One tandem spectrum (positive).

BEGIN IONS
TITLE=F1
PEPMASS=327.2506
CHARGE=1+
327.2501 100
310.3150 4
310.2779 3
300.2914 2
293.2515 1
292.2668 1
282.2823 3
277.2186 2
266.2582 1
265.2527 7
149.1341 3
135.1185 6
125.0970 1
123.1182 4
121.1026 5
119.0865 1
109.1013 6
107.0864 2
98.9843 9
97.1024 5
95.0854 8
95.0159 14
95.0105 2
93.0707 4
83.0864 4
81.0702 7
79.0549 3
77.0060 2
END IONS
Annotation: Ion formula C17H36NaO4+; adduct and structure open. Another ion of the same compound would help confirm this. Eluted at 5.4 min.

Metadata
Organism: Zea mays
Acquired on: Q-Exactive
Preparation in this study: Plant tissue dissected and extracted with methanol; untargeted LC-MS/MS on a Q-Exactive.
Material: corn plant tissue
Extract: methanol
Treatment: untreated control
Dataset: Corn-Bacillus Interaction V
Keywords: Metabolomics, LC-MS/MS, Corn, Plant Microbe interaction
